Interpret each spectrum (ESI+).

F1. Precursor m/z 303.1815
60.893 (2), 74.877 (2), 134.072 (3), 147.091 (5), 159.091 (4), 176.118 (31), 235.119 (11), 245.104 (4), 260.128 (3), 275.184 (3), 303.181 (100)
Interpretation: [M+H]+ of C16H22N4O2; best candidate, uncertain: Aurantiamine, C=CC(C)(C)c1[nH]cnc1C=C1N=C(O)C(C(C)C)N=C1O. Likely class: Carboxylic acids and derivatives. Eluted at 2.6 min.
Peak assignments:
- 134.072: C7H8N3+ loss of C9H15NO2
- 147.091: C9H11N2+ loss of C7H12N2O2
- 159.091: C10H11N2+ loss of C6H12N2O2
- 176.118: C10H14N3+ loss of C6H9NO2
- 235.119: C11H15N4O2+ loss of C5H8
- 245.104: C12H13N4O2+ loss of C4H10
- 303.181: C16H23N4O2+ (precursor)
Structure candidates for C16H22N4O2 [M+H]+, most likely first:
- 66% Aurantiamine, C=CC(C)(C)c1[nH]cnc1C=C1N=C(O)C(C(C)C)N=C1O
- 12% Viridamine, CC(C)=CCc1ncc(C=C2N=C(O)C(C(C)C)N=C2O)[nH]1
- 22% not listed

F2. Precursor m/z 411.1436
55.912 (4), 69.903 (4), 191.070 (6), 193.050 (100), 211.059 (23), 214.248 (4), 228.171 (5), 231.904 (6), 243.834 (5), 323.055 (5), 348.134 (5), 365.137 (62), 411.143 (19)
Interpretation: [M+H]+ of C23H22O7; best candidate, uncertain: Tephrosin, COc1cc2c(cc1OC)C1(O)C(=O)c3ccc4c(c3OC1CO2)C=CC(C)(C)O4. Likely class: Isoflavonoids. Eluted at 8.4 min.
Peak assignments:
- 191.070: C11H11O3+
- 193.050: C10H9O4+
- 211.059: C10H11O5+
- 323.055: C18H11O6+ loss of C5H12O
- 365.137: C22H21O5+ loss of CH2O2
- 411.143: C23H23O7+ (precursor)
Structure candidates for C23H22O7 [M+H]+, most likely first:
- 54% Tephrosin, COc1cc2c(cc1OC)C1(O)C(=O)c3ccc4c(c3OC1CO2)C=CC(C)(C)O4
- 19% [IIN-based: Match], C=C(C)C1Cc2c(ccc3c2OC2COc4cc(OC)c(OC)cc4C2(O)C3=O)O1
- 10% COc1cc2c(cc1OC)C1(O)C(=O)c3ccc4c(c3OC1CO2)C(C)(C)C=CO4
- 9% Sarcolobine, COc1cc2c(cc1OC)C1(O)C(=O)c3ccc4c(c3OC1CO2)C1C(O4)C1(C)C
- 8% not listed

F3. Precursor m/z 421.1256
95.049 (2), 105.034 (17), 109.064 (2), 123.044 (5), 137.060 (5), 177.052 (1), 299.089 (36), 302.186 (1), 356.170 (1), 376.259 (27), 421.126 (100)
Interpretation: Tentatively COC1C=C(COC(=O)c2ccccc2)C(O)C(OC(=O)c2ccccc2)C1O or a related isomer (C22H22O7, [M+Na]+). Likely class: Benzene and substituted derivatives. Eluted at 8.5 min.
Peak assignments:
- 95.049: C6H7O+
- 105.034: C7H5O+
- 109.064: C7H9O+
- 123.044: C7H7O2+
- 137.060: C8H9O2+
- 299.089: C15H16NaO5+ loss of C7H6O2
- 421.126: C22H22NaO7+ (precursor)
Structure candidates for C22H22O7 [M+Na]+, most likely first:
- 30% COC1C=C(COC(=O)c2ccccc2)C(O)C(OC(=O)c2ccccc2)C1O
- 12% COC1C=CC(OC(=O)c2ccccc2)C(O)C1(O)COC(=O)c1ccccc1
- 10% COC1C(OC(=O)c2ccccc2)C=CC(O)C1(O)COC(=O)c1ccccc1
- 6% COC1C=CC(OC(=O)c2ccccc2)C(OC(=O)c2ccccc2)C1(O)CO
- 42% not listed

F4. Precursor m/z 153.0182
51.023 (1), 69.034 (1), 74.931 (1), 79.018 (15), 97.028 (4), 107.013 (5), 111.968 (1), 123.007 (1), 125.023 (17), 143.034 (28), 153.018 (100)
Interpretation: Ion formula C7H5O4+; adduct and structure open. Likely class: Benzene and substituted derivatives. Eluted at 3.6 min.
Peak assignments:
- 79.018: C5H3O+ loss of C2H2O3
- 97.028: C5H5O2+ loss of C2O2
- 125.023: C6H5O3+ loss of CO
- 153.018: C7H5O4+ (precursor)

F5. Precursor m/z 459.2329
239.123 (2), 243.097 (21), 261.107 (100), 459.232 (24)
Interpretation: Tentative formulas, best first: C23H40O5PS+, score 0.46; C21H35N2O9+, score 0.19. Eluted at 8.6 min.

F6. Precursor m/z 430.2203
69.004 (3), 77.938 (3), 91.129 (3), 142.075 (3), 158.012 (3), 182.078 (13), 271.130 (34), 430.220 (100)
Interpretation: Ion formula probably C22H33NNaO6+. Eluted at 5.4 min.
Peak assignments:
- 182.078: C7H13NNaO3+
- 271.130: C15H20NaO3+ loss of C7H13NO3
- 430.220: C22H33NNaO6+ (precursor)

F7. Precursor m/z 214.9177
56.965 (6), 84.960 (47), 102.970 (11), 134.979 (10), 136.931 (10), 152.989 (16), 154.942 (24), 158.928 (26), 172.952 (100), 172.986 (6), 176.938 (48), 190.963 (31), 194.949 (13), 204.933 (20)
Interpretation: Likely inorganic or metal-containing ion. Eluted at 0.5 min.

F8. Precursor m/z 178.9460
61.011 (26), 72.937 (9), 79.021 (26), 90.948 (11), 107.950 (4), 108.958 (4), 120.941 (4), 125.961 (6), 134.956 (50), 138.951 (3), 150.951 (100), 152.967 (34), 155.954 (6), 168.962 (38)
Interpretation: Likely inorganic or metal-containing ion. Eluted at 0.5 min.

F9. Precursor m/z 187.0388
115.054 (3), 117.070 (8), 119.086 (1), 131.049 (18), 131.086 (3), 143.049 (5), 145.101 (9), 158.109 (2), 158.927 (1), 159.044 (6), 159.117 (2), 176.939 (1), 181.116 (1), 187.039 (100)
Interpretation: Tentatively angelicin, O=c1ccc2ccc3occc3c2o1 or a related isomer (C11H6O3, [M+H]+). Likely class: Coumarins and derivatives. Eluted at 8.1 min.
Peak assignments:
- 115.054: C9H7+ loss of C2O3
- 131.049: C9H7O+ loss of C2O2
- 143.049: C10H7O+ loss of CO2
- 159.044: C10H7O2+ loss of CO
- 187.039: C11H7O3+ (precursor)
Structure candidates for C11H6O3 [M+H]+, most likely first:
- 16% Psoralen, O=c1ccc2cc3ccoc3cc2o1
- 10% angelicin, O=c1ccc2ccc3occc3c2o1
- 9% Pseudoisopsoralen, O=c1ccc2ccc3ccoc3c2o1
- 5% pyrano[3,2-b][1]benzofuran-2-one, O=c1ccc2oc3ccccc3c2o1
- 4% furo[2,3-g]chromen-6-one, O=c1ccc2cc3occc3cc2o1
- 56% not listed

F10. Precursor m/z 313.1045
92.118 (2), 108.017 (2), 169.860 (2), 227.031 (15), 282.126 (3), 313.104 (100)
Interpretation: Ion C16H18NaO5+, likely [M+Na]+ of C16H18O5; structure open. Eluted at 3.0 min.
Peak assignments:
- 227.031: C11H8NaO4+ loss of C5H10O
- 313.104: C16H18NaO5+ (precursor)

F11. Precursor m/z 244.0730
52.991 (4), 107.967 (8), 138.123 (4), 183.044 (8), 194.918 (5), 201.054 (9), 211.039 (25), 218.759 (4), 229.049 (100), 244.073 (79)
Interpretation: Tentative formulas, best first: C10H15NO4P+, score 0.36. Eluted at 7.2 min.

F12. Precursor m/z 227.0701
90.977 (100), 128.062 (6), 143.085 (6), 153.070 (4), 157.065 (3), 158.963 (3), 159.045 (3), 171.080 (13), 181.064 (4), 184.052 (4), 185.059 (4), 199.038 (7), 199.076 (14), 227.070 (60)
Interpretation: Ion formula C14H11O3+; adduct and structure open. Some main peaks are unassigned, so the spectrum may be mixed. Eluted at 8.1 min.

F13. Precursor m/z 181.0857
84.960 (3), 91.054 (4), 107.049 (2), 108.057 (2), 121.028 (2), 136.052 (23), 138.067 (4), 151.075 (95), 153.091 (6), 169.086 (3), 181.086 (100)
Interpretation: [M+H-H2O]+ of C10H14O4; best candidate, uncertain: (2,4,5-trimethoxyphenyl)methanol, COc1cc(OC)c(OC)cc1CO. Likely class: Phenol ethers. Eluted at 2.7 min.
Peak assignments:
- 136.052: C8H8O2+•
- 151.075: C9H11O2+ loss of CH2O
- 153.091: C9H13O2+ loss of CO
- 181.086: C10H13O3+ (precursor)
Structure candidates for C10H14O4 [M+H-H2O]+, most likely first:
- 68% (2,4,5-trimethoxyphenyl)methanol, COc1cc(OC)c(OC)cc1CO
- 8% (2,3,6-trimethoxyphenyl)methanol, COc1ccc(OC)c(OC)c1CO
- 24% not listed

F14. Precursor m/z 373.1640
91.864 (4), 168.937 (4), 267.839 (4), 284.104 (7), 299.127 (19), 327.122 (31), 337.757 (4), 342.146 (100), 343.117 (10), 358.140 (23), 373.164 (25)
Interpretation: Ion formula probably C21H25O6+. Possibly formed in the source. Eluted at 7.8 min.
Peak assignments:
- 299.127: C18H19O4+ loss of C3H6O2
- 327.122: C19H19O5+ loss of C2H6O
- 342.146: C20H22O5+•
- 343.117: C19H19O6+ loss of C2H6
- 358.140: C20H22O6+•
- 373.164: C21H25O6+ (precursor)

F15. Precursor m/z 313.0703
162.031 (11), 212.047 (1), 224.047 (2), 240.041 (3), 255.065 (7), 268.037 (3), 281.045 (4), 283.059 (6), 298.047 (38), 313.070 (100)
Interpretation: [M+H]+ of C17H12O6; best candidate, uncertain: Maxima isoflavone G, COc1cc2c(cc1-c1coc3cc(O)ccc3c1=O)OCO2. Likely class: Isoflavonoids. Eluted at 2.0 min.
Peak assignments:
- 162.031: C9H6O3+•
- 255.065: C15H11O4+ loss of C2H2O2
- 281.045: C16H9O5+ loss of CH4O
- 283.059: C16H11O5+ loss of CH2O
- 298.047: C16H10O6+•
- 313.070: C17H13O6+ (precursor)
Structure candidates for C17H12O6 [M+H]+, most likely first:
- 70% Maxima isoflavone G, COc1cc2c(cc1-c1coc3cc(O)ccc3c1=O)OCO2
- 30% not listed

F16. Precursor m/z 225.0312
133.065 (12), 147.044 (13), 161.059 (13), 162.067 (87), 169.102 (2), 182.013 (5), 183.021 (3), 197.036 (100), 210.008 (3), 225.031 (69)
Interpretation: Ion C11H10ClO3+, likely [M+H]+ of C11H9ClO3; structure open. Eluted at 6.9 min.
Peak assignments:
- 133.065: C9H9O+ loss of C2HClO2
- 147.044: C9H7O2+ loss of C2H3ClO
- 161.059: C10H9O2+ loss of CHClO
- 162.067: C10H10O2+•
- 197.036: C10H10ClO2+ loss of CO
- 225.031: C11H10ClO3+ (precursor)

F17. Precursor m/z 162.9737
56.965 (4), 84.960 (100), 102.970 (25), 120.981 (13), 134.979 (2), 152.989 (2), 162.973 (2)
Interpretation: Likely inorganic or metal-containing ion. Eluted at 0.7 min.

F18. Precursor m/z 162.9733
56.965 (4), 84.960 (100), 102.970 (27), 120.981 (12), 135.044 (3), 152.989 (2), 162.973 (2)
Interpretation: Likely inorganic or metal-containing ion. Eluted at 2.1 min.

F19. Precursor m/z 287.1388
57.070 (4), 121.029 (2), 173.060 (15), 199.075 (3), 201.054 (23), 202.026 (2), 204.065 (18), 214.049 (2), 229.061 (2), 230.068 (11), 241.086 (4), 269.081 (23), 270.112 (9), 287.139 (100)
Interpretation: Ion formula C16H19N2O3+; adduct and structure open. Eluted at 2.0 min.
Peak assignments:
- 57.070: C4H9+
- 121.029: C7H5O2+ loss of C9H14N2O
- 173.060: C11H9O2+ loss of C5H10N2O
- 199.075: C13H11O2+ loss of C3H8N2O
- 201.054: C12H9O3+ loss of C4H10N2
- 204.065: C11H10NO3+ loss of C5H9N
- 229.061: C12H9N2O3+ loss of C4H10
- 230.068: C12H10N2O3+•
- 241.086: C15H13O3+ loss of CH6N2
- 270.112: C16H16NO3+ loss of NH3
- 287.139: C16H19N2O3+ (precursor)

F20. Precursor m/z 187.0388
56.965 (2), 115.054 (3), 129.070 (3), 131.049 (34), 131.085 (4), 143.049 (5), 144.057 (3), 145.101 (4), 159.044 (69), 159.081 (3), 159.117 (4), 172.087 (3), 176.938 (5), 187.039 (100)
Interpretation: Ion C11H7O3+, likely [M+H]+ of C11H6O3; structure open. A better scan would help confirm this. Eluted at 6.6 min.
Peak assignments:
- 115.054: C9H7+ loss of C2O3
- 131.049: C9H7O+ loss of C2O2
- 143.049: C10H7O+ loss of CO2
- 159.044: C10H7O2+ loss of CO
- 187.039: C11H7O3+ (precursor)

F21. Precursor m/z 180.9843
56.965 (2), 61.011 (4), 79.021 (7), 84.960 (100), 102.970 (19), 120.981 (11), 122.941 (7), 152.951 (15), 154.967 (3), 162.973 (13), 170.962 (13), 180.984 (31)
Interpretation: Likely inorganic or metal-containing ion. Eluted at 0.4 min.

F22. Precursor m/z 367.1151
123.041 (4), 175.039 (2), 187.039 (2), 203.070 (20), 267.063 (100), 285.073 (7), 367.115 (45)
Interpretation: Ion C19H20NaO6+, likely [M+Na]+ of C19H20O6; structure open. Likely class: Coumarins and derivatives. Eluted at 8.1 min.
Peak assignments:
- 123.041: C5H8NaO2+
- 203.070: C12H11O3+ loss of C7H9NaO3
- 267.063: C14H12NaO4+ loss of C5H8O2
- 285.073: C14H14NaO5+ loss of C5H6O
- 367.115: C19H20NaO6+ (precursor)
Structure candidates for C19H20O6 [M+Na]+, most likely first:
- 23% Lasepitin, CC=C(C)C(=O)OC1c2c(ccc3ccc(=O)oc23)OC(C)(C)C1O
- 5% Isolaserpitin, CC=C(C)C(=O)OC1C(O)c2c(ccc3ccc(=O)oc23)OC1(C)C
- 72% not listed

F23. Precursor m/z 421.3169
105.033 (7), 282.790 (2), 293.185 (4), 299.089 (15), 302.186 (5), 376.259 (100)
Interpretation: Precursor loses C2H7N to 376.259. Tentative formulas, best first: C23H41N4O3+, score 0.45. Eluted at 8.5 min.

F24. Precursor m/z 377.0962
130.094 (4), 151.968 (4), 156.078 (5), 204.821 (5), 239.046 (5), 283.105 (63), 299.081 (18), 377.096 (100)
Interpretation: [M+Na]+ of C16H22N2O3S2; probably Gliovictin, CSC1(CO)C(=O)N(C)C(Cc2ccccc2)(SC)C(=O)N1C or a near isomer. Likely class: Carboxylic acids and derivatives. Eluted at 4.1 min.
Peak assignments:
- 156.078: C9H11NNa+
- 239.046: C8H12N2NaO3S+ loss of C8H10S
- 283.105: C14H16N2NaO3+ loss of C2H6S2
- 377.096: C16H22N2NaO3S2+ (precursor)
Structure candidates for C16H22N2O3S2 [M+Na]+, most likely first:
- 73% Gliovictin, CSC1(CO)C(=O)N(C)C(Cc2ccccc2)(SC)C(=O)N1C
- 3% CSC1(CO)NC(=O)C(Cc2ccccc2C)(SC)N(C)C1=O (in silico)
- 24% not listed

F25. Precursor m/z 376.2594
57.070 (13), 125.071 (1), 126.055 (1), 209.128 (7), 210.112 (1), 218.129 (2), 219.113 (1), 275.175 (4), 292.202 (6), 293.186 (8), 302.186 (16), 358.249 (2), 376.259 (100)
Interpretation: Likely CC(C)(C)C(=O)Nc1cc(NC(=O)C(C)(C)C)cc(NC(=O)C(C)(C)C)c1 (C21H33N3O3, [M+H]+). Likely class: Benzene and substituted derivatives. Eluted at 8.5 min.
Peak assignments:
- 57.070: C4H9+ (*C(C)(C)C)
- 126.055: C6H8NO2+
- 209.128: C11H17N2O2+ loss of C10H17NO
- 210.112: C11H16NO3+ loss of C10H18N2
- 218.129: C12H16N3O+ loss of C9H18O2
- 219.113: C12H15N2O2+ loss of C9H19NO
- 275.175: C16H23N2O2+ (*c1cc(NC(=O)C(C)(C)C)cc(NC(=O)C(C)(C)C)c1)
- 292.202: C16H26N3O2+ (*Nc1cc(NC(=O)C(C)(C)C)cc(NC(=O)C(C)(C)C)c1)
- 293.186: C16H25N2O3+ loss of C5H9N
- 302.186: C17H24N3O2+ loss of C4H10O
- 358.249: C21H32N3O2+ loss of H2O
- 376.259: C21H34N3O3+ (precursor)
Structure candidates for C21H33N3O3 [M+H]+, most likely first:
- 75% CC(C)(C)C(=O)Nc1cc(NC(=O)C(C)(C)C)cc(NC(=O)C(C)(C)C)c1
- 25% not listed

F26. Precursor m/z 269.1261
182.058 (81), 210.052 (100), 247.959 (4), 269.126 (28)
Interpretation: Ion C14H18N2NaO2+, likely [M+Na]+ of C14H18N2O2; structure open. Eluted at 0.7 min.
Peak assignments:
- 182.058: C10H9NNaO+ loss of C4H9NO
- 210.052: C11H9NNaO2+ loss of C3H9N
- 269.126: C14H18N2NaO2+ (precursor)
Structure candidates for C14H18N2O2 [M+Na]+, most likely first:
- 30% Quinterenol, CC(C)NCC(O)c1ccc(O)c2ncccc12
- 70% not listed

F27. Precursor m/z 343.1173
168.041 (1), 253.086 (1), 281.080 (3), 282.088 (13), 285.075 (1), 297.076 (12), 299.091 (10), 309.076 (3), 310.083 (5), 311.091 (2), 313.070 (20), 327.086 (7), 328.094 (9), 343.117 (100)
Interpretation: Ion C19H19O6+, likely [M+H]+ of C19H18O6; structure open. Likely class: Flavonoids. Eluted at 7.6 min.
Peak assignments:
- 253.086: C16H13O3+ loss of C3H6O3
- 281.080: C17H13O4+ loss of C2H6O2
- 282.088: C17H14O4+•
- 285.075: C16H13O5+ loss of C3H6O
- 297.076: C17H13O5+ loss of C2H6O
- 299.091: C17H15O5+ loss of C2H4O
- 309.076: C18H13O5+ loss of CH6O
- 310.083: C18H14O5+•
- 311.091: C18H15O5+ loss of CH4O
- 313.070: C17H13O6+ loss of C2H6
- 327.086: C18H15O6+ loss of CH4
- 328.094: C18H16O6+•
- 343.117: C19H19O6+ (precursor)
Structure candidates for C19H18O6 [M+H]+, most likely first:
- 11% zapotin, COc1cccc(OC)c1-c1cc(=O)c2c(OC)c(OC)ccc2o1
- 89% not listed

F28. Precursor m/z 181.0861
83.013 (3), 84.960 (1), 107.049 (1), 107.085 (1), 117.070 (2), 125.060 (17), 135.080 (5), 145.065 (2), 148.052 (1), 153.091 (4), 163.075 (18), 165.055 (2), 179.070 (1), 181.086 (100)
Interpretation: Tentatively 6-ethyl-2,4-dihydroxy-3-methylbenzaldehyde, CCc1cc(O)c(C)c(O)c1C=O or a related isomer (C10H12O3, [M+H]+). Eluted at 5.4 min.
Peak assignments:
- 83.013: C4H3O2+ loss of C6H10O
- 107.049: C7H7O+ loss of C3H6O2
- 107.085: C8H11+ loss of C2H2O3
- 117.070: C9H9+ loss of CH2O2 + H2O
- 125.060: C7H9O2+ loss of C3H4O
- 135.080: C9H11O+ loss of CH2O2
- 145.065: C10H9O+ loss of 2 H2O
- 153.091: C9H13O2+ loss of CO
- 163.075: C10H11O2+ loss of H2O
- 165.055: C9H9O3+ loss of CH4
- 181.086: C10H13O3+ (precursor)
Structure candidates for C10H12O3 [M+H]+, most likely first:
- 41% 6-ethyl-2,4-dihydroxy-3-methylbenzaldehyde, CCc1cc(O)c(C)c(O)c1C=O
- 4% 2,4-Dihydroxy-3,5,6-trimethylbenzaldehyde, Cc1c(C)c(C=O)c(O)c(C)c1O
- 4% 2-ethyl-4,6-dihydroxy-3-methylbenzaldehyde, CCc1c(C)c(O)cc(O)c1C=O
- 3% 1-(2,4-dihydroxy-3-methylphenyl)propan-1-one, CCC(=O)c1ccc(O)c(C)c1O
- 48% not listed

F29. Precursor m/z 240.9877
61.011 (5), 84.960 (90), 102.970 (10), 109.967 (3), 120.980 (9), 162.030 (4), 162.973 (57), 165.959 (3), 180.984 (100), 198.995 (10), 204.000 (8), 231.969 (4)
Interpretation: Likely inorganic or metal-containing ion. Eluted at 0.5 min.

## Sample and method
Acquired on: Q Exactive
Material: NIH natural products library pooled plates 8, 10, 18, 20, 28
Run type: standard
Method: ddMS2 collision energy 15 eV with in-source fragmentation
Title: IIN - Benchmarking dataset - NIH Natural Products - Dilutions and in-source fragmentation experiments
